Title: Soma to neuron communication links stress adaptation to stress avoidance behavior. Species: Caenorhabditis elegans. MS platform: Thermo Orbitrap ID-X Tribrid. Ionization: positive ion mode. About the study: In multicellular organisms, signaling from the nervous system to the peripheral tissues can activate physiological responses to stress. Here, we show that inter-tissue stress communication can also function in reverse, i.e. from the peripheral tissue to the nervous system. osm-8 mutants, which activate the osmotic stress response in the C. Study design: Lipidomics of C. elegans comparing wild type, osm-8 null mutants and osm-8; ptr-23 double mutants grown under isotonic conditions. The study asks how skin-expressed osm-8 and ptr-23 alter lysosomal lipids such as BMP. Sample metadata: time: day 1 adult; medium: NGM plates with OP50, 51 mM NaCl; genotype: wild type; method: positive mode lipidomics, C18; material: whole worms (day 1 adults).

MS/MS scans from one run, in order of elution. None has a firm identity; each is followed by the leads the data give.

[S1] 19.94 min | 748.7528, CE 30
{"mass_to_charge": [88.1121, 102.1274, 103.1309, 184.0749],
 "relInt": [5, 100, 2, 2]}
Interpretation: Best ion formula, uncertain: C49H98NO3+. A better scan would help confirm this. Confidence 0.71.
Peak formulas, by exact mass: m/z 102.1274 C6H16N+; m/z 88.1121 C5H14N+

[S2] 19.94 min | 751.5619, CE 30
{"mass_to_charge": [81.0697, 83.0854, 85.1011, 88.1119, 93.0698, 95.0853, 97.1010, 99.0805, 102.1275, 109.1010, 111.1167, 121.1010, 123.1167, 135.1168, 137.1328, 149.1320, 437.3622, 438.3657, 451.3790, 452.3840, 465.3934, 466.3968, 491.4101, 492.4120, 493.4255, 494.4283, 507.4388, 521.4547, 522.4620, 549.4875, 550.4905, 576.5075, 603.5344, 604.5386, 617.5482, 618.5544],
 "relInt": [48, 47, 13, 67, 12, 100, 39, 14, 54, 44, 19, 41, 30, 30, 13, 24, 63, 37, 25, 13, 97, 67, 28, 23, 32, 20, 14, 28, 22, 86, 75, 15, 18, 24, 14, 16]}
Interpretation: Fragments with one fitting formula: 149.1320 C11H17+, 135.1168 C10H15+, 123.1167 C9H15+, 121.1010 C9H13+, 111.1167 C8H15+, 109.1010 C8H13+, 102.1275 C6H16N+, 99.0805 C6H11O+, 97.1010 C7H13+, 95.0853 C7H11+, 93.0698 C7H9+, 88.1119 C5H14N+, 85.1011 C6H13+, 83.0854 C6H11+, 81.0697 C6H9+. The spectrum may be mixed.

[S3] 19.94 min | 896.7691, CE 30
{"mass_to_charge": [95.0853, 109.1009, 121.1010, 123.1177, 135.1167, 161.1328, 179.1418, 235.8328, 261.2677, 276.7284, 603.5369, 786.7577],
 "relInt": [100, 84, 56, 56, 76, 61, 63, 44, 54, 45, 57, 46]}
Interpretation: Best ion formula, uncertain: C57H102NO6+. Confidence 0.80.
Peak formulas, by exact mass: m/z 786.7577 C56H98O+•; m/z 603.5369 C42H69NO+•; m/z 179.1418 C12H19O+; m/z 161.1328 C12H17+; m/z 135.1167 C10H15+; m/z 121.1010 C9H13+; m/z 109.1009 C8H13+; m/z 95.0853 C7H11+
